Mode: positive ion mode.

{"spectrum": 1, "precursor_mz": 309.1265, "mz": [87.0279,91.0552,95.0775,102.0367,109.0824,128.0522,129.0569,136.0768,137.0798,137.0991,138.0898,138.1198,140.0738,146.0616,152.0738,164.0705,174.0578,207.0554,216.0773,231.1458,262.1347,263.1186], "y": [75,198,55,91,49,999,79,413,67,48,120,49,62,242,84,200,440,47,62,48,48,249], "annotation": ["","C7H7+ benzyl/tropylium","","C4H8NS+","","C6H10NS+","","","","","","","","","C5H14NO2S+","C9H10NO2+","C7H12NO2S+","","","","",""]}
ID: Likely benzylpenilloic acid, CC1(C)SC(CNC(=O)Cc2ccccc2)NC1C(=O)O (C15H20N2O3S, [M+H]+). Observed at 197 s.
Candidates for C15H20N2O3S [M+H]+, with the chance of each: benzylpenilloic acid, CC1(C)SC(CNC(=O)Cc2ccccc2)NC1C(=O)O, p=73% | something else, p=27%

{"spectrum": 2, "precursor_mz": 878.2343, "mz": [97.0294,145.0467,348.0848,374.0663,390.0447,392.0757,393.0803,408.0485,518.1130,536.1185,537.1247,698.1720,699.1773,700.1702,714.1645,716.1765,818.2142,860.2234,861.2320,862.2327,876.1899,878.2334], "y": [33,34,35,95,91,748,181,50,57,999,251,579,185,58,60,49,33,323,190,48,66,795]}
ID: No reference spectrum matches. No formula scored well. Precursor loses H2O to 860.2234, C6H12O6 to 698.1720. Observed at 199 s.

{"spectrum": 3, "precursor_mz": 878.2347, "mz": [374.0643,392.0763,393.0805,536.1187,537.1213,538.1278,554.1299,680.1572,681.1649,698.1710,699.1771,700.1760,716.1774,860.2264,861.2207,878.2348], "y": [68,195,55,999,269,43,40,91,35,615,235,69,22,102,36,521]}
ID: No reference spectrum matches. No formula scored well. Precursor loses H2O to 860.2264, C6H12O6 to 698.1710. Observed at 205 s.

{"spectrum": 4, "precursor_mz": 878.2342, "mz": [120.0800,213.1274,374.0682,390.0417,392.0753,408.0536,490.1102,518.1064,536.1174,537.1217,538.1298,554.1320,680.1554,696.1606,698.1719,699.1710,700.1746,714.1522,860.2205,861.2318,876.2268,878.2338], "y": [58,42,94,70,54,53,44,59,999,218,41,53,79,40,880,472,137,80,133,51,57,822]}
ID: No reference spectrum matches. No formula scored well. Precursor loses C6H12O6 to 698.1719. Fragments with one fitting formula: 120.0800 C8H10N+. Observed at 210 s.

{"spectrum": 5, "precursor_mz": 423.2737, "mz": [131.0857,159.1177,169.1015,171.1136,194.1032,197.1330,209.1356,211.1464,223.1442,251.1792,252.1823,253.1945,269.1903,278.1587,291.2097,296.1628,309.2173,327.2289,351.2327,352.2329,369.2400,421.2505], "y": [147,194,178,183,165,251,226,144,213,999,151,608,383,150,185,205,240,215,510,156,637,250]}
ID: Best ion formula, uncertain: C24H39O6+. Some main peaks are unassigned, so the spectrum may be mixed. Observed at 214 s.

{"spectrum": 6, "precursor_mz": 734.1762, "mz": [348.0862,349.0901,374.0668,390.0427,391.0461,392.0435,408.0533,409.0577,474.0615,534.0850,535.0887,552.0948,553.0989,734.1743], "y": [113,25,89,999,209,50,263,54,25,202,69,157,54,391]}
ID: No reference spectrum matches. No formula scored well. Observed at 217 s.

{"spectrum": 7, "precursor_mz": 313.1069, "mz": [107.0505,145.0644,146.0239,173.0603,179.0861,207.0779,208.0857,210.0703,211.0744,221.0975,222.0960,225.0922,226.0927,231.0783,249.0912,250.0921,253.0820,260.0794,267.1010,268.1087,277.0876,295.0969], "y": [174,110,118,161,143,185,90,92,117,314,126,618,97,95,687,130,231,117,999,159,276,121], "annotation": ["","C10H9O+","","C11H9O2+","C14H11+","","","","C14H11O2+","","","","","","C17H13O2+ (CH2O2 + H2O lost)","","","","C17H15O3+ (CH2O2 lost)","C17H16O3+•","","C18H15O4+ (H2O lost)"]}
ID: Best ion formula, uncertain: C18H17O5+. This scan alone may not settle the call. Observed at 220 s.

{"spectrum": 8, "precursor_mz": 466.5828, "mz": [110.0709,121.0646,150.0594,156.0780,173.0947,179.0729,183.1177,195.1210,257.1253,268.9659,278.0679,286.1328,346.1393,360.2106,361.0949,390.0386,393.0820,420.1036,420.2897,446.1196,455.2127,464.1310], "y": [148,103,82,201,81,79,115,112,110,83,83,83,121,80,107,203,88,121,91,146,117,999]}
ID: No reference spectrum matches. No formula scored well. Fragments with one fitting formula: 121.0646 C8H9O+, 110.0709 C5H8N3+. Observed at 222 s.

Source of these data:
Organism: Mus musculus
Acquired on: impact
Run details: health: healthy; method: C18 RP-UHPLC, Bruker Maxis Impact, positive ESI; material: caecum tissue; extract: methanol-water (1:1)
Study: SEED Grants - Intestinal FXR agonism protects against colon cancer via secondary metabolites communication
Keywords: SEED Grants, Mouse, GNPS, Metabolomics
Repository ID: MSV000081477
